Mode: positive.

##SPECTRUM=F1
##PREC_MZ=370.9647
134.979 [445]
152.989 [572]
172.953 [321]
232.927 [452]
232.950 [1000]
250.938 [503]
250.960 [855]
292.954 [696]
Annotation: Reads as inorganic or metal-containing ion. Confidence 0.80.

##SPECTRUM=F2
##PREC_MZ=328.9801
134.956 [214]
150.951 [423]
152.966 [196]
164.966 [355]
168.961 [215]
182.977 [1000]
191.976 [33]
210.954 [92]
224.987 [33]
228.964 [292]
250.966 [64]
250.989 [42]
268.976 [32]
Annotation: Reads as inorganic or metal-containing ion. Confidence 0.80.

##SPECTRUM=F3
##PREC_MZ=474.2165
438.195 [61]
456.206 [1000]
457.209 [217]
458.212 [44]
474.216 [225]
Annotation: Candidate ion formulas, none certain: C31H28N3O2+, score 0.18. Neutral losses: H2O to 456.206.

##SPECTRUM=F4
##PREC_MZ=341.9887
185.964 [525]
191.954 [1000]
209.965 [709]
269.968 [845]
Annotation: Reads as inorganic or metal-containing ion. Confidence 0.65.

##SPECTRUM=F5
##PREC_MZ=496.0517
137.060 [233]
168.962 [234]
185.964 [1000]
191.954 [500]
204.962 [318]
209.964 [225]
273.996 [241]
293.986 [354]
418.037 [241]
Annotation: Reads as inorganic or metal-containing ion. Confidence 0.80.

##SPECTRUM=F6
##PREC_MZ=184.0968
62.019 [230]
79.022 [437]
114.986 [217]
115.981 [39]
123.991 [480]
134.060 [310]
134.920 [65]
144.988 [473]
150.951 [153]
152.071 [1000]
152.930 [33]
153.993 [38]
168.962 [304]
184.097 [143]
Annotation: [M+H]+ of C9H13NO3; a weak lead is Ginkgotoxin, COCc1c(CO)cnc(C)c1O or something close to it. Some main peaks are unassigned, so the spectrum may be mixed.

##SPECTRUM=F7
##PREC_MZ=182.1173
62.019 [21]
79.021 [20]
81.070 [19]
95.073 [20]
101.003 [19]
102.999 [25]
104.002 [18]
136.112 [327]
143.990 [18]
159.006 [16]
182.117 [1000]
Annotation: Likely formula C10H15NO2 ([M+H]+, ion C10H16NO2+). Confidence 0.71.
Chance of each structure for C10H15NO2 [M+H]+: 2-(2,5-dimethylpyrrol-1-yl)butanoic acid, CCC(C(=O)O)n1c(C)ccc1C, p=36%; 5-ethenyl-1-azabicyclo[2.2.2]octane-2-carboxylic acid, C=CC1CN2CCC1CC2C(=O)O, p=17%; none of these, p=47%
Fragment ions: m/z 81.070 C6H9+ loss of C4H7NO2; m/z 136.112 C9H14N+ loss of CH2O2; m/z 182.117 precursor

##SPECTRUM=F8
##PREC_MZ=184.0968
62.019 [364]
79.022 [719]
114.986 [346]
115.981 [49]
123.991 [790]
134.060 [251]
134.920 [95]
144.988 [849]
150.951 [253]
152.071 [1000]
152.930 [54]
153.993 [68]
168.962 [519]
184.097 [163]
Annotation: [M+H]+ of C9H13NO3; a weak lead is Ginkgotoxin, COCc1c(CO)cnc(C)c1O or something close to it. Some main peaks are unassigned, so the spectrum may be mixed.

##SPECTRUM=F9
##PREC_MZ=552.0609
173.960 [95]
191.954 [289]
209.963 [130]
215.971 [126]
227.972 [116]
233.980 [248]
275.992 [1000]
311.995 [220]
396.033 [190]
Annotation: Reads as inorganic or metal-containing ion. Confidence 0.80.

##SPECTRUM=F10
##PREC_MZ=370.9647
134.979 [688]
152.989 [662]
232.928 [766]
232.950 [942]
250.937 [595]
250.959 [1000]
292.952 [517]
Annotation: Reads as inorganic or metal-containing ion. Confidence 0.80.

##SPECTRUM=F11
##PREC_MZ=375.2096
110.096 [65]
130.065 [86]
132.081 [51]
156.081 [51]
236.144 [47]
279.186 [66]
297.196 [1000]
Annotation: Candidate ion formulas, none certain: C21H31N2O2S+, score 0.89. If right, neutral C21H30N2O2S, [M+H]+. Under C21H31N2O2S+: fragment formulas: 297.196 C19H25N2O+, 279.186 C19H23N2+, 236.144 C17H18N+, 156.081 C11H10N+, 132.081 C9H10N+, 130.065 C9H8N+, 110.096 C7H12N+.

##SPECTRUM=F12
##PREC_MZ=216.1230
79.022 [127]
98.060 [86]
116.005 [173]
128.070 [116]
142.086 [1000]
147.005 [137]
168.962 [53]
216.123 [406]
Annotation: Likely formula C10H17NO4 ([M+H]+, ion C10H18NO4+). Confidence 0.75.
Chance of each structure for C10H17NO4 [M+H]+: Diethyl pyrrolidine-2,5-dicarboxylate, CCOC(=O)C1CCC(C(=O)OCC)N1, p=48%; none of these, p=52%
Fragment ions: m/z 98.060 C5H8NO+ loss of C5H10O3; m/z 128.070 C6H10NO2+ loss of C4H8O2; m/z 142.086 C7H12NO2+ loss of C3H6O2; m/z 216.123 precursor

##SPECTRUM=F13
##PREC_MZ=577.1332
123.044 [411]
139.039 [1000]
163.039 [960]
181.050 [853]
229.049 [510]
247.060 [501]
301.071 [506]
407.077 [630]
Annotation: Best ion formula, uncertain: C30H25O12+. Confidence 0.84.
Chance of each structure: Oc1cc(O)c2c(c1)OC(c1cc(O)c(Oc3cc(O)c4c(c3)OC(c3cc(O)c(O)c(O)c3)C(O)C4)c(O)c1)C(O)C2 as [M+H-H2O]+, p=12%; O=C1C=C2c3c(cc(O)c4c3OC(O)C(c3ccc(O)c(O)c3)C4)OC2(C2Oc3cc(O)cc(O)c3CC2O)CC1=O as [M+H]+, p=4%; none of these, p=84%
Fragment ions: m/z 123.044 C7H7O2+; m/z 139.039 C7H7O3+; m/z 163.039 C9H7O3+; m/z 181.050 C9H9O4+; m/z 229.049 C13H9O4+; m/z 247.060 C13H11O5+; m/z 301.071 C16H13O6+; m/z 407.077 C22H15O8+ loss of C8H10O4

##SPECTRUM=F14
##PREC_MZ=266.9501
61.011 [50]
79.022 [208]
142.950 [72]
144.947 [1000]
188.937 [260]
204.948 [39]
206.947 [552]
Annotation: Reads as inorganic or metal-containing ion. Confidence 0.80.

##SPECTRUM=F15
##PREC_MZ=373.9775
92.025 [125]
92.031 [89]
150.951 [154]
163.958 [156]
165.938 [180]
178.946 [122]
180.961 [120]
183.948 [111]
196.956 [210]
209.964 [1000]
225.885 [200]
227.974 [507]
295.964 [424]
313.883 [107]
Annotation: Reads as inorganic or metal-containing ion. Confidence 0.80.

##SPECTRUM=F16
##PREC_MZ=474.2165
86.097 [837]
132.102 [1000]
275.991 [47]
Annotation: Candidate ion formulas, none certain: C18H36NO13+, score 0.14. Fragments with one fitting formula: 132.102 C6H14NO2+, 86.097 C5H12N+. Possible markers: 86.097 (leucine or isoleucine immonium).

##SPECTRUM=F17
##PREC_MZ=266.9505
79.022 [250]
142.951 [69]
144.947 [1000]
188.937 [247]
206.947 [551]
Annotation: Reads as inorganic or metal-containing ion. Confidence 0.80.

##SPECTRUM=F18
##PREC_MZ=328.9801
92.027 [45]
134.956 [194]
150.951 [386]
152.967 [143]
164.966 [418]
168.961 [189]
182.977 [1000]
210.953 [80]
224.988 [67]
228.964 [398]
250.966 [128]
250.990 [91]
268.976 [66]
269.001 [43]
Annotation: Reads as inorganic or metal-containing ion. Confidence 0.80.

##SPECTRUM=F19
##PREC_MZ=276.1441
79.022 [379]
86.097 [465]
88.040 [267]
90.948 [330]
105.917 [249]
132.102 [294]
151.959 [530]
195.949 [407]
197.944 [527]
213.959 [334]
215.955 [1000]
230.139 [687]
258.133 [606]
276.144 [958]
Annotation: Best ion formula, uncertain: C12H22NO6+. Some main peaks are unassigned, so the spectrum may be mixed.

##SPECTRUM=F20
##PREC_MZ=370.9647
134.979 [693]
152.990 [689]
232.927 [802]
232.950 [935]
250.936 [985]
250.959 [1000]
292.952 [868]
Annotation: Reads as inorganic or metal-containing ion. Confidence 0.80.

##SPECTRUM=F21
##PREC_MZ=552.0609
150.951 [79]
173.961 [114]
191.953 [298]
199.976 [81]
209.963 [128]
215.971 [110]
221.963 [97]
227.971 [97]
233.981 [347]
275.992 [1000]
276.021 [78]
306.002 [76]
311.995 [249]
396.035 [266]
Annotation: Reads as inorganic or metal-containing ion. Confidence 0.80.

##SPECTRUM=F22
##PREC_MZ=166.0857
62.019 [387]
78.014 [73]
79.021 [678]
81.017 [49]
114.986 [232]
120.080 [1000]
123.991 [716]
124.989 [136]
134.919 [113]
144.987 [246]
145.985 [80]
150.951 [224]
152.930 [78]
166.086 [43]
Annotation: Likely formula C9H11NO2 ([M+H]+, ion C9H12NO2+). Some main peaks are unassigned, so the spectrum may be mixed.

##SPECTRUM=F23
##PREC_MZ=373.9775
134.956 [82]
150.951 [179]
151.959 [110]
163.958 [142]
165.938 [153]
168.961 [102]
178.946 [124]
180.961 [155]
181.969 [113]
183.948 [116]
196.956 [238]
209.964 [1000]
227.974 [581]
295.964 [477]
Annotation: Reads as inorganic or metal-containing ion. Confidence 0.80.

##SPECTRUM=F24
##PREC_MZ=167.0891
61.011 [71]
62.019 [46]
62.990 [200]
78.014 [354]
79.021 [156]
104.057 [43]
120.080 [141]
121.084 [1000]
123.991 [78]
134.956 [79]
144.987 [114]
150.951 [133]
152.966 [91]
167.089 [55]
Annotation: Neutral losses: CH2O2 to 121.084.

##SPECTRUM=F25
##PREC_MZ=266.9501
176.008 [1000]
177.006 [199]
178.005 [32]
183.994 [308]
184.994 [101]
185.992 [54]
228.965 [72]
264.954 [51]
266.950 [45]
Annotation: Reads as inorganic or metal-containing ion. A better scan would help confirm this. Confidence 0.78.

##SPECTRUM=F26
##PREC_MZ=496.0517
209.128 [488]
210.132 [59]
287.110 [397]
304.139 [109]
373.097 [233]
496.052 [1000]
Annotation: Reads as inorganic or metal-containing ion. A better scan would help confirm this. Confidence 0.78.

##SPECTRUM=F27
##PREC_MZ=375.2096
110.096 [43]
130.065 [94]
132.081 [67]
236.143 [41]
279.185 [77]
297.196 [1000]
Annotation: Candidate ion formulas, none certain: C21H31N2O2S+, score 0.89. If right, neutral C21H30N2O2S, [M+H]+. Under C21H31N2O2S+: assigned ions: 297.196 C19H25N2O+, 279.185 C19H23N2+, 236.143 C17H18N+, 132.081 C9H10N+, 130.065 C9H8N+, 110.096 C7H12N+.

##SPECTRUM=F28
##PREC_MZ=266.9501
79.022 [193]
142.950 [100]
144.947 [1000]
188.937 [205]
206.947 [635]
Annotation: Reads as inorganic or metal-containing ion. Confidence 0.80.

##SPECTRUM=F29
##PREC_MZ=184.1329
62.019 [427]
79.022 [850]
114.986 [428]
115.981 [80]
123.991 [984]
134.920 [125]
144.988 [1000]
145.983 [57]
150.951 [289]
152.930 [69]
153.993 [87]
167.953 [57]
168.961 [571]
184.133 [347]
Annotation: The ion is C10H18NO2+. Another ion of the same compound would help confirm this. Some main peaks are unassigned, so the spectrum may be mixed.
